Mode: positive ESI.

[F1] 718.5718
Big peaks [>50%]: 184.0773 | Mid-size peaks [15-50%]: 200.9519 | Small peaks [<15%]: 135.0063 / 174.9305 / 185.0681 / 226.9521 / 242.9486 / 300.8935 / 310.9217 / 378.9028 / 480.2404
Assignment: Tentative composition C40H81NO7P+. Eluted at 458 s.

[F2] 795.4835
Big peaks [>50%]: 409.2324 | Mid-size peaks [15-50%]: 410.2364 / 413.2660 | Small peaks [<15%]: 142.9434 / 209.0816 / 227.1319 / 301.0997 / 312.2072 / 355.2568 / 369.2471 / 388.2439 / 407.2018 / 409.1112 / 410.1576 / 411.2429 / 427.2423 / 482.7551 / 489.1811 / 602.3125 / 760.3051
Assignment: Tentative composition C48H68NaO8+. This ion alone may not settle the call. Eluted at 307 s.

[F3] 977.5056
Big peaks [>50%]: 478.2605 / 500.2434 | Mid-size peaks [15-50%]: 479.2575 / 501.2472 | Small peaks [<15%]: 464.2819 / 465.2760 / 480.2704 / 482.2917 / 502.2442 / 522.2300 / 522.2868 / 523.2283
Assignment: Ion C52H78N2NaO10S2+, likely [2M+Na]+ of C26H39NO5S; structure open. Class: Steroids and steroid derivatives. This ion alone may not settle the call. Eluted at 293 s.

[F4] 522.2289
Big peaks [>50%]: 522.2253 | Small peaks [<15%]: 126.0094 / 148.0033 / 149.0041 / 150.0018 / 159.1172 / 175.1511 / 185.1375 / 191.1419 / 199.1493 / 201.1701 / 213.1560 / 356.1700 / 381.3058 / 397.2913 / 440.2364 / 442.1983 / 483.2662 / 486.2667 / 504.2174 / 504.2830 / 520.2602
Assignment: Losses from the precursor: H2O to 504.2174. Small ions: 159.1172 C12H15+. Eluted at 301 s.

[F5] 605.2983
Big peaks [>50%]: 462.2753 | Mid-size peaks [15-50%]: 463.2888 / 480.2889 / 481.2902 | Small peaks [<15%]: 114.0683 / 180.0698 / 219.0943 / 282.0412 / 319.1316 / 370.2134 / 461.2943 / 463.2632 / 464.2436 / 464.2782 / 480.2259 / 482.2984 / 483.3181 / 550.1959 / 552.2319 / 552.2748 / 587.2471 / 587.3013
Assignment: No confident match or formula. Eluted at 217 s.

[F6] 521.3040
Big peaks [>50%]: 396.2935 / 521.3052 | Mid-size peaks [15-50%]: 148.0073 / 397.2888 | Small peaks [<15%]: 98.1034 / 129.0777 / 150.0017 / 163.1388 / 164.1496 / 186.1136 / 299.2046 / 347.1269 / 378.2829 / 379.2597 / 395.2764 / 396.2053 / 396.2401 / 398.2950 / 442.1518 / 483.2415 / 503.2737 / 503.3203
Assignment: Formula candidates: C28H45N2O5S+, score 0.10. Eluted at 216 s.

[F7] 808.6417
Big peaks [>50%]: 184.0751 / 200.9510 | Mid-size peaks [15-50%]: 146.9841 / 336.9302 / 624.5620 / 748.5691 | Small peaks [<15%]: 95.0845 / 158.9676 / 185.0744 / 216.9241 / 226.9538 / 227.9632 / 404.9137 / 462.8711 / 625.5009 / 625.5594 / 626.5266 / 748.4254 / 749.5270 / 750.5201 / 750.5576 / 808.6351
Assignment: Tentatively the lipid SM 42:5;O2 (C47H87N2O6P, [M+H]+). The selected precursor is its M+1 isotope peak. Eluted at 515 s.

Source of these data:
Source given for the study: animalia
MS platform: maXis
Preparation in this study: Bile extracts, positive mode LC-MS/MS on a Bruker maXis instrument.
Method: positive mode LC-MS/MS, maXis
Material: bile
Dataset: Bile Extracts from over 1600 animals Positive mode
